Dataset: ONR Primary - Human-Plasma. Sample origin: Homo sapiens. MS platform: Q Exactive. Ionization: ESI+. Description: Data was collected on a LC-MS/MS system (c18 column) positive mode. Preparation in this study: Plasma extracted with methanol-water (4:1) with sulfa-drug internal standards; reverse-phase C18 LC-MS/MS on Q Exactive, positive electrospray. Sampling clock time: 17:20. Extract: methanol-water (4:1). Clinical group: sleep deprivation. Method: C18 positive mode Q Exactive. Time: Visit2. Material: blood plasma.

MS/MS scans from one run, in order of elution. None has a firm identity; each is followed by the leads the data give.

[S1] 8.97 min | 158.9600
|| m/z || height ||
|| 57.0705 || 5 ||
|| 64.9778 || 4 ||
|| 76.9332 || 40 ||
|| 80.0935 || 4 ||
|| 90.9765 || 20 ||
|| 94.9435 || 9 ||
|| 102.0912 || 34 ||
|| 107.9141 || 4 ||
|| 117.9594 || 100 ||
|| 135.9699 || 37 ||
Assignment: Likely inorganic or metal-containing ion. (p = 0.80)

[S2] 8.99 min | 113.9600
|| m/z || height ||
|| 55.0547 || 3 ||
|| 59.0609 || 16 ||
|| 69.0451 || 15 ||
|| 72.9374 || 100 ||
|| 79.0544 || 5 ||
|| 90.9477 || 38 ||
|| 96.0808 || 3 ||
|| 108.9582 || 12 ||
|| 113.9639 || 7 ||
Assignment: Likely inorganic or metal-containing ion. (p = 0.80)

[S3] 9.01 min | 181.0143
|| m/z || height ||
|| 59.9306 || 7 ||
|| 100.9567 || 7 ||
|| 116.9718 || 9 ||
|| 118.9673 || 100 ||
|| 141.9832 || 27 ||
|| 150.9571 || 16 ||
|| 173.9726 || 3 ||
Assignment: Likely inorganic or metal-containing ion. (p = 0.80)

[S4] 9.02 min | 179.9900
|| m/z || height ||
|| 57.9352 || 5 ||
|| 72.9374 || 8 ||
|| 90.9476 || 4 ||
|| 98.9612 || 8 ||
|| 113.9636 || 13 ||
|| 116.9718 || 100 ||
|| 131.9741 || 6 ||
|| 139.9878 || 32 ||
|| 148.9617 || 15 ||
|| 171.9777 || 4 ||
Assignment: Likely inorganic or metal-containing ion. (p = 0.80)

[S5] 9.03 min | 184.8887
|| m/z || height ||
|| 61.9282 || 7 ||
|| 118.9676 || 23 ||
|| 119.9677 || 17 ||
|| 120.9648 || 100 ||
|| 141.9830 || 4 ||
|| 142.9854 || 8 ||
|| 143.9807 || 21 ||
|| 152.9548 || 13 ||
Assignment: Likely inorganic or metal-containing ion. (p = 0.80)

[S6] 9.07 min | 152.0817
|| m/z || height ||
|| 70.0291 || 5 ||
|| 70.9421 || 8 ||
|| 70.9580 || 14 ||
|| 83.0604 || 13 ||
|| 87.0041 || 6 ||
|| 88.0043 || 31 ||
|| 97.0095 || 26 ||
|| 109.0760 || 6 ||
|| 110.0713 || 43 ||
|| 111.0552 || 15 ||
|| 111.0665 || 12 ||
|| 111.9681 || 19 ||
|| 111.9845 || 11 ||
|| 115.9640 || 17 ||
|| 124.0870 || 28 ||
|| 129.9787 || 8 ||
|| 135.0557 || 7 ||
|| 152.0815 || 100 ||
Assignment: Best ion formula, uncertain: C7H10N3O+.

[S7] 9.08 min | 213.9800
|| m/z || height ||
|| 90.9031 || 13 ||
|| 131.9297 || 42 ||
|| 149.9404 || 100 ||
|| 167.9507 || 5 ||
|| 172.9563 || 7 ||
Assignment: Likely inorganic or metal-containing ion. (p = 0.80)

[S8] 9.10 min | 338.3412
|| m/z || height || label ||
|| 55.0547 || 20 || C4H7+ ||
|| 57.0703 || 45 || C4H9+ ||
|| 69.0701 || 54 || C5H9+ ||
|| 71.0857 || 31 || C5H11+ ||
|| 81.0700 || 30 || C6H9+ ||
|| 83.0856 || 59 || C6H11+ ||
|| 95.0855 || 41 || C7H11+ ||
|| 97.1012 || 59 || C7H13+ ||
|| 100.0754 || 19 || C5H10NO+ ||
|| 109.1012 || 28 || C8H13+ ||
|| 111.1166 || 37 || C8H15+ ||
|| 114.0912 || 18 || C6H12NO+ ||
|| 121.1012 || 29 || C9H13+ ||
|| 135.1167 || 26 || C10H15+ ||
|| 149.1324 || 22 || C11H17+ loss of C11H27NO ||
|| 303.3045 || 35 || C22H39+ loss of H2O + NH3 ||
|| 321.3146 || 43 || C22H41O+ loss of NH3 ||
|| 338.3412 || 100 || C22H44NO+ precursor ||
Assignment: Ion C22H44NO+, likely [M+H]+ of C22H43NO; structure open. (p = 0.95)

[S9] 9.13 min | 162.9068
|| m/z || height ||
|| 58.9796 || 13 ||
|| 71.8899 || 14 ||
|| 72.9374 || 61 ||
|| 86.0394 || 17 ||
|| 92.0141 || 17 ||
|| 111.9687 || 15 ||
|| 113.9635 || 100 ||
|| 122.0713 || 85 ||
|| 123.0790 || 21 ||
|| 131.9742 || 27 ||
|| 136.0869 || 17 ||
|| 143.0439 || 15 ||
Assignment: Likely inorganic or metal-containing ion. (p = 0.80)

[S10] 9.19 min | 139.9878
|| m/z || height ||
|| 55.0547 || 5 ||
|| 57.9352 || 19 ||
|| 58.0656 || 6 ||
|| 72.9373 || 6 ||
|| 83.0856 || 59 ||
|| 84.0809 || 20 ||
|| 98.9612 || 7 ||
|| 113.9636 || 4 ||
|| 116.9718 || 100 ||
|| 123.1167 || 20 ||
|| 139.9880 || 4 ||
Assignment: Likely inorganic or metal-containing ion. This scan alone may not settle the call. (p = 0.78)

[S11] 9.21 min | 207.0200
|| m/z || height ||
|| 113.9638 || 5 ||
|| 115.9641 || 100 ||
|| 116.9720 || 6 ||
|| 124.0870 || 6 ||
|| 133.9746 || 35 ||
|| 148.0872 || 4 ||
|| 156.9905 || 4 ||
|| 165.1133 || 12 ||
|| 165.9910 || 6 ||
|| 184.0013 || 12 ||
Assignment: No confident formula. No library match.

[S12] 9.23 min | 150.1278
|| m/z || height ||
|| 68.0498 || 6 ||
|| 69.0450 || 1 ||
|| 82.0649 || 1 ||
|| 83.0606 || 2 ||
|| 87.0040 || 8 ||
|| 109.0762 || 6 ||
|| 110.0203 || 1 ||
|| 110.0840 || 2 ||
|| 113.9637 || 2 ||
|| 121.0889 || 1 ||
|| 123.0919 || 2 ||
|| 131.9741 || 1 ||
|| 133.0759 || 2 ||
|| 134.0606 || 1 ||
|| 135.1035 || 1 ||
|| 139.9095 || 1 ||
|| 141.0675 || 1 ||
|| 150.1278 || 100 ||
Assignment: Ion formula C10H16N+; adduct and structure open.

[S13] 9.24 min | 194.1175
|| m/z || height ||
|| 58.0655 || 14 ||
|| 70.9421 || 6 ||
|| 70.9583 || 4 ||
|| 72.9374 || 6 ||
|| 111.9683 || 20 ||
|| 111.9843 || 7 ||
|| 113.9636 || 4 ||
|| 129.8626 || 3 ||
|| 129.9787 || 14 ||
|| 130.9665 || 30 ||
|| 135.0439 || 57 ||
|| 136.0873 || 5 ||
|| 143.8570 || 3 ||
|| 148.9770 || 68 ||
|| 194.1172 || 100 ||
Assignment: Best ion formula, uncertain: C11H16NO2+.

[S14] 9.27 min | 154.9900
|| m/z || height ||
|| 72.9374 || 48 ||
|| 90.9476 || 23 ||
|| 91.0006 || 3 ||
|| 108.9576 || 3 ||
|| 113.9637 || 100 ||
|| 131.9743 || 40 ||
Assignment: Likely inorganic or metal-containing ion. (p = 0.80)

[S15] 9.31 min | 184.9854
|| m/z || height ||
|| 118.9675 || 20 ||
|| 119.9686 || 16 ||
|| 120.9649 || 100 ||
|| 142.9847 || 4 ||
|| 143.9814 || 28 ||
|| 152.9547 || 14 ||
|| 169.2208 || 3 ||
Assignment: Likely inorganic or metal-containing ion. (p = 0.80)

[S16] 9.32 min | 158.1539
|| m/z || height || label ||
|| 57.0704 || 7 || C4H9+ loss of C5H11NO ||
|| 76.9331 || 9 ||  ||
|| 102.0913 || 58 || C5H12NO+ loss of C4H8 ||
|| 117.9594 || 48 ||  ||
|| 135.9695 || 7 ||  ||
|| 158.1540 || 100 || C9H20NO+ precursor ||
Assignment: Ion C9H20NO+, likely [M+H]+ of C9H19NO; structure open. (p = 0.89).
Structure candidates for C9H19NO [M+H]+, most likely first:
  N,N-dibutylformamide, CCCCN(C=O)CCCC: 0.22
  N-tert-butyl-2,2-dimethylpropanamide, CC(C)(C)NC(=O)C(C)(C)C: 0.08
  something else: 0.70

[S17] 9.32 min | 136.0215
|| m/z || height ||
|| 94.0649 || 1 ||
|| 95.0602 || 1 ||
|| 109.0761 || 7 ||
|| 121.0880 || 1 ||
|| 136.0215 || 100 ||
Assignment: Best ion formula, uncertain: C7H6NS+.

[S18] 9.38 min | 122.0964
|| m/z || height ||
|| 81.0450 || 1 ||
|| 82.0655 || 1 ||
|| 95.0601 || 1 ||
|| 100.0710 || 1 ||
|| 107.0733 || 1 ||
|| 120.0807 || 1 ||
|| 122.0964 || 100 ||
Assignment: Ion C8H12N+, likely [M+H]+ of C8H11N; structure open.

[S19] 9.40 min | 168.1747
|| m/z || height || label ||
|| 69.0702 || 3 || C5H9+ loss of C6H13N ||
|| 83.0858 || 16 || C6H11+ loss of C5H11N ||
|| 83.1062 || 2 ||  ||
|| 86.0969 || 3 || C5H12N+ loss of C6H10 ||
|| 86.9411 || 3 ||  ||
|| 104.9514 || 8 ||  ||
|| 112.1120 || 9 || C7H14N+ loss of C4H8 ||
|| 126.0663 || 4 ||  ||
|| 126.0777 || 3 ||  ||
|| 127.9674 || 10 ||  ||
|| 168.1747 || 100 || C11H22N+ precursor ||
Assignment: Best ion formula, uncertain: C11H22N+. (p = 0.61).
Structure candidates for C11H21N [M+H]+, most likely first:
  N-pent-4-enylcyclohexanamine, C=CCCCNC1CCCCC1: 0.15
  1-Cyclohexylpiperidine, C1CCC(N2CCCCC2)CC1: 0.13
  something else: 0.72

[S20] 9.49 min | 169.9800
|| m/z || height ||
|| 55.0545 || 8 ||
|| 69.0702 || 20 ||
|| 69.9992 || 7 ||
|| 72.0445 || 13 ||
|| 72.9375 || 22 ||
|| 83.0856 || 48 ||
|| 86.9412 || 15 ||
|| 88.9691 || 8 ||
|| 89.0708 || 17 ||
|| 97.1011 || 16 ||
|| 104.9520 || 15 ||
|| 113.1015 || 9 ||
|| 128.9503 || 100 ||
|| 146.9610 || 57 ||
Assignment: Likely inorganic or metal-containing ion. (p = 0.80)

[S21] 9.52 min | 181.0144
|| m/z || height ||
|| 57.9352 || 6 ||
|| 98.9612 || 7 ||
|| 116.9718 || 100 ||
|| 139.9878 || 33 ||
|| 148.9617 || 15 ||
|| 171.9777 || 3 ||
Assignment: Likely inorganic or metal-containing ion. (p = 0.80)

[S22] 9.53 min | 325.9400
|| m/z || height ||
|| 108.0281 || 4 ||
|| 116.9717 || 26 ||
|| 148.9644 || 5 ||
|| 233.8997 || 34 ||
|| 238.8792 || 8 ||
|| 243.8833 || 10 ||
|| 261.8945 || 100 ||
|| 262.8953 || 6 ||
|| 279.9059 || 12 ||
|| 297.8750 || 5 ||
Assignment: Likely inorganic or metal-containing ion. (p = 0.80)

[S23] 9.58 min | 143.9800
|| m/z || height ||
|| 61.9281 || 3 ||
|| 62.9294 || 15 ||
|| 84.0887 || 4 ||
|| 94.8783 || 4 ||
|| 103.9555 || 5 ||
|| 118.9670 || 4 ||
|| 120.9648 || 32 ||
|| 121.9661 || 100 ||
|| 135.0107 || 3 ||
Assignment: Likely inorganic or metal-containing ion. (p = 0.80)

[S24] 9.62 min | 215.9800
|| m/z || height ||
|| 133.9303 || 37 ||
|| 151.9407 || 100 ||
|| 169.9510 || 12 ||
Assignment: Likely inorganic or metal-containing ion. (p = 0.80)

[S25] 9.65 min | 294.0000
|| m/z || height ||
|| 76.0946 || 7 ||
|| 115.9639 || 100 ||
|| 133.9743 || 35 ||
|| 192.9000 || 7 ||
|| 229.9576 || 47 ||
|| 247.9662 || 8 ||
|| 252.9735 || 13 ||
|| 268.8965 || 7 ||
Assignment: Likely inorganic or metal-containing ion. (p = 0.80)
